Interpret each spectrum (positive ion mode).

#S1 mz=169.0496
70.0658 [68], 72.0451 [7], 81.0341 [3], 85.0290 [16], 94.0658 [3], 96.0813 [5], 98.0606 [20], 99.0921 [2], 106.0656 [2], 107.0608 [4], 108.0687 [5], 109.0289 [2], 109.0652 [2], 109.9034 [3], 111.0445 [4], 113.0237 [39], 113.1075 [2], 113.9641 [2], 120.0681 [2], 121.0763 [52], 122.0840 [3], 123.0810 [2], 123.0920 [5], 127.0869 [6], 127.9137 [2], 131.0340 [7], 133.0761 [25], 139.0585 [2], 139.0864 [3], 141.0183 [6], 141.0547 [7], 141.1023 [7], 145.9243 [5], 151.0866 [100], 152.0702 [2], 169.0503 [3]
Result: By mass alone: 141.0547 C7H9O3+, 141.0183 C6H5O4+, 113.0237 C5H5O3+, 85.0290 C4H5O2+. tR 334 s.

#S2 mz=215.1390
70.0659 [48] [C4H8N+], 72.0451 [4] [C3H6NO+], 72.0814 [1], 74.0608 [4], 84.0453 [2], 84.0817 [1], 85.0402 [3], 85.0768 [1], 86.0608 [1], 86.0970 [21] [C5H12N+], 100.0402 [6] [C4H6NO2+], 101.0714 [2], 110.0603 [1], 112.1125 [1], 113.0712 [3], 113.1075 [2], 114.0556 [2], 114.0917 [4], 116.0709 [100] [C5H10NO2+ loss of C5H9NO], 126.1281 [3], 127.0871 [3], 128.0712 [2], 141.1023 [25] [C7H13N2O+ loss of C3H6O2], 141.1387 [10] [C8H17N2+ loss of C2H2O3], 152.1066 [1], 153.1025 [3], 169.1335 [48] [C9H17N2O+ loss of CH2O2], 170.0800 [1], 173.0923 [13] [C7H13N2O3+ loss of C3H6], 187.1448 [4] [C9H19N2O2+ loss of CO], 197.0921 [1], 197.1287 [20] [C10H17N2O2+ loss of H2O], 215.1391 [16] [C10H19N2O3+ precursor]
Result: Likely formula C10H18N2O3 ([M+H]+, ion C10H19N2O3+). Likely class: Carboxylic acids and derivatives. Confidence 0.85. tR 404 s.

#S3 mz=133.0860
72.9383 [2], 72.9553 [2], 73.0295 [2], 74.9319 [5], 79.9397 [1], 85.0519 [4], 87.0952 [2], 87.1005 [8], 89.0603 [100] [C4H9O2+ loss of C2H4O], 90.9040 [5], 91.0549 [4], 91.9039 [11], 99.8829 [2], 105.0704 [20], 107.0713 [3], 127.0727 [8], 133.0860 [6] [C6H13O3+ precursor]
Result: The ion is C6H13O3+. A better scan would help confirm this. Confidence 0.98. tR 368 s.
Chance of each structure: Paraldehyde, CC1OC(C)OC(C)O1 as [M+H]+ 38%; Triethylene glycol, OCCOCCOCCO as [M+H-H2O]+ 16%; 9-Crown-3, C1COCCOCCO1 as [M+H]+ 6%; something else 40%

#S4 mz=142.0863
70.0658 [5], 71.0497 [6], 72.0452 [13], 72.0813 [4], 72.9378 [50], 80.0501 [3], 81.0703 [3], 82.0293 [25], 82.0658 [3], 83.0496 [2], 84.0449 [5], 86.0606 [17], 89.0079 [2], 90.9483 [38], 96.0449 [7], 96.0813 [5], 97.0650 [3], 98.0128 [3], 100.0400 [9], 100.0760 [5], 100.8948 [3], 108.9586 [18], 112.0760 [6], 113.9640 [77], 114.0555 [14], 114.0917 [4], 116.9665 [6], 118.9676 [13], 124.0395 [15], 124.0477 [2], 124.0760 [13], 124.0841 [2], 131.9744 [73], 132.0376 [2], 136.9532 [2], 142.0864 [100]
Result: Ion formula probably C7H12NO2+. Some main peaks are unassigned, so the spectrum may be mixed. tR 389 s.

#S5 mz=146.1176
70.0659 [29] [C4H8N+ loss of C3H8O2], 71.0499 [70] [C4H7O+ loss of C3H9NO], 72.0451 [20] [C3H6NO+ loss of C4H10O], 74.0608 [2], 76.0762 [2], 82.0376 [2], 82.0658 [10] [C5H8N+ loss of C2H8O2], 84.0451 [2], 85.0290 [3], 86.0607 [5] [C4H8NO+ loss of C3H8O], 86.0970 [94] [C5H12N+ loss of C2H4O2], 87.0811 [18] [C5H11O+ loss of C2H5NO], 90.9482 [2], 91.0549 [8], 100.0250 [3], 100.0478 [14], 100.0761 [40] [C5H10NO+ loss of C2H6O], 100.1128 [5] [C6H14N+ loss of CH2O2], 104.1075 [52] [C5H14NO+ loss of C2H2O], 105.0036 [3], 117.0582 [2], 118.0654 [100], 118.9678 [5], 128.0199 [7], 128.0416 [2], 128.0499 [4], 128.0707 [17], 128.1073 [42] [C7H14NO+ loss of H2O], 146.1175 [26] [C7H16NO2+ precursor]
Result: The ion is C7H16NO2+. Confidence 1.00. tR 364 s.

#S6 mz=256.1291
72.0451 [27] [C3H6NO+], 76.0671 [1], 86.0609 [1], 98.0608 [5] [C5H8NO+], 108.1085 [1], 114.0553 [100] [C5H8NO2+], 127.0730 [1], 130.0656 [3], 130.1718 [1], 131.0824 [2], 143.0820 [5] [C6H11N2O2+], 179.0449 [1], 179.0817 [2], 182.0971 [2], 189.0302 [2], 192.0659 [1], 207.0392 [2], 224.0666 [2], 225.0509 [14], 228.1022 [2], 256.1299 [8] [C11H18N3O4+ precursor]
Result: Ion formula probably C11H18N3O4+. Confidence 0.58. tR 344 s.

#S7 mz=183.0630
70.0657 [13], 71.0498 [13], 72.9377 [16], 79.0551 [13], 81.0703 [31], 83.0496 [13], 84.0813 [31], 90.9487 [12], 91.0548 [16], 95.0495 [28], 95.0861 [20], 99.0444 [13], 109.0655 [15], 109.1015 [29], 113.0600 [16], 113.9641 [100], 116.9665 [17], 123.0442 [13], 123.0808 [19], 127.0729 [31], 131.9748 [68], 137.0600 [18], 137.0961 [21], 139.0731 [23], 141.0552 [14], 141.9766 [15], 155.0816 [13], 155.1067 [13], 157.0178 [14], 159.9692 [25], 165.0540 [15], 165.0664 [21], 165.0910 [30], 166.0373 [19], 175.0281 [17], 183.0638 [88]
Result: Losses from the precursor: NH3 to 166.0373, CO2 to 139.0731. By mass alone: 141.0552 C7H9O3+, 113.0600 C6H9O2+, 99.0444 C5H7O2+, 83.0496 C5H7O+, 81.0703 C6H9+, 71.0498 C4H7O+. tR 402 s.

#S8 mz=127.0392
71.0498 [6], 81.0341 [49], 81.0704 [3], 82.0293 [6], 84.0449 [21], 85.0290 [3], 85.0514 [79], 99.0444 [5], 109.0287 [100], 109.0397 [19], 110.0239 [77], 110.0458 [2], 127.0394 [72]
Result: The ion is C6H7O3+. May be an in-source fragment. tR 359 s.

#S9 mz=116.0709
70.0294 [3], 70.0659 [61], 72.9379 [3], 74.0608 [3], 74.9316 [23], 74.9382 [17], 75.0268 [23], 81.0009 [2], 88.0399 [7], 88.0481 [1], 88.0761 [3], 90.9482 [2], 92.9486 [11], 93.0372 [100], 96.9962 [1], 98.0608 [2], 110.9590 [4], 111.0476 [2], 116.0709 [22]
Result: The ion is C5H10NO2+. Some main peaks are unassigned, so the spectrum may be mixed. tR 390 s.

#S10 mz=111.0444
71.0136 [1] [C3H3O2+ loss of C3H4], 79.0186 [1], 81.0705 [1], 83.0134 [1], 83.0498 [28] [C5H7O+ loss of CO], 83.0863 [2], 88.0048 [4], 91.0548 [3], 93.0337 [1] [C6H5O+ loss of H2O], 93.0704 [8], 95.0497 [2], 97.0100 [2], 111.0444 [100] [C6H7O2+ precursor]
Result: Likely formula C6H6O2 ([M+H]+, ion C6H7O2+). Confidence 0.86. tR 401 s.
Chance of each structure for C6H6O2 [M+H]+: Resorcinol, Oc1cccc(O)c1 17%; Catechol, Oc1ccccc1O 8%; Hydroquinone, Oc1ccc(O)cc1 7%; something else 68%

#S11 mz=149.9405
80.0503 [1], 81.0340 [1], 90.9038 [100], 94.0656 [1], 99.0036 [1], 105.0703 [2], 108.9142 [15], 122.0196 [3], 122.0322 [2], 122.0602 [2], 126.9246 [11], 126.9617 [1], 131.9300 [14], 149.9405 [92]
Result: Reads as inorganic or metal-containing ion. Confidence 0.80. tR 333 s.

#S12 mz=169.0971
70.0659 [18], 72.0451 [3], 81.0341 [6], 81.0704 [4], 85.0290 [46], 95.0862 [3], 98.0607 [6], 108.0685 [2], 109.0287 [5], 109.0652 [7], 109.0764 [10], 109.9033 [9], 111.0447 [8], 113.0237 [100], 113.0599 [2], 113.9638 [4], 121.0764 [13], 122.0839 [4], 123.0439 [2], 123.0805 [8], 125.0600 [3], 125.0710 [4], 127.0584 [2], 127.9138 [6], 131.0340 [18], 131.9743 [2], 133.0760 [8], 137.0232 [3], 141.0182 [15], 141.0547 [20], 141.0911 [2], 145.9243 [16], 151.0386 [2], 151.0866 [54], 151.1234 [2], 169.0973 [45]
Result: Likely formula C8H12N2O2 ([M+H]+, ion C8H13N2O2+). tR 398 s.

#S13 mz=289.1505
72.0451 [14] [C3H6NO+], 84.9600 [2], 85.0289 [3], 85.0403 [2], 86.0607 [4] [C4H8NO+], 95.0610 [3], 102.0555 [13] [C4H8NO2+], 114.0553 [100] [C5H8NO2+], 119.0819 [21] [C4H11N2O2+], 127.0392 [63] [C6H7O3+], 145.0611 [4] [C5H9N2O3+], 154.0976 [2], 155.0816 [14] [C7H11N2O2+], 156.0656 [11] [C7H10NO3+], 174.0140 [5] [C4H4N3O5+], 176.1032 [10] [C6H14N3O3+], 214.1183 [9] [C9H16N3O3+ loss of C2H5NO2], 215.1033 [4], 232.1292 [13] [C9H18N3O4+ loss of C2H3NO], 235.1178 [2], 239.1313 [2], 258.1080 [13] [C10H16N3O5+ loss of CH5N], 276.9868 [2], 289.1501 [3] [C11H21N4O5+ precursor]
Result: Likely formula C11H20N4O5 ([M+H]+, ion C11H21N4O5+). Confidence 0.71. tR 342 s.

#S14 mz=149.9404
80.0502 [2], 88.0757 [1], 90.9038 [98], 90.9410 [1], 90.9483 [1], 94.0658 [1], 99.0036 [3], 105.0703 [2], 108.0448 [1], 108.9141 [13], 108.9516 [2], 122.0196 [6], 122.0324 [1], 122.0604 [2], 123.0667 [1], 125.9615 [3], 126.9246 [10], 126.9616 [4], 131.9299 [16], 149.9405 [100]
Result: Reads as inorganic or metal-containing ion. Confidence 0.80. tR 367 s.

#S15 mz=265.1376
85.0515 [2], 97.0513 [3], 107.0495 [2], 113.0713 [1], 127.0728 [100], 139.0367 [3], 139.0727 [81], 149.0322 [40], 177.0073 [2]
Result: [M+H]+ of C7H12N12; a weak lead is Nc1nc(N)nc(NCNc2nc(N)nc(N)n2)n1 or something close to it. Confidence 0.51. tR 372 s.
Chance of each structure for C7H12N12 [M+H]+: Nc1nc(N)nc(NCNc2nc(N)nc(N)n2)n1 41%; something else 59%

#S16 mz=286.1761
70.0658 [83] [C4H8N+], 86.0971 [24] [C5H12N+], 98.0601 [2], 116.0712 [3], 134.8748 [2], 140.0713 [2], 173.0923 [100] [C7H13N2O3+], 183.1494 [8] [C10H19N2O+], 211.1448 [8] [C11H19N2O2+ loss of C2H5NO2], 286.1759 [17] [C13H24N3O4+ precursor]
Result: [M+H]+ of C13H23N3O4; a weak lead is Ile-Pro-Gly, CCC(C)C(N)C(=O)N1CCCC1C(=O)NCC(=O)O or something close to it. Likely class: Carboxylic acids and derivatives. Confidence 0.51. tR 359 s.
Chance of each structure for C13H23N3O4 [M+H]+: Leu-Pro-Gly, CC(C)CC(N)C(=O)N1CCCC1C(=O)NCC(=O)O 30%; Ile-Pro-Gly, CCC(C)C(N)C(=O)N1CCCC1C(=O)NCC(=O)O 10%; something else 60%

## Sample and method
The study covers: Fungi, Bacteria, Eukaryota
Preparation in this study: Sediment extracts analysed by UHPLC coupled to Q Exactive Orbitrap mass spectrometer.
Sample: method: UHPLC Q Exactive Orbitrap; material: ocean sediment
Data set: Ocean Sediments
Tags: Ocean sediments, marine metabolites
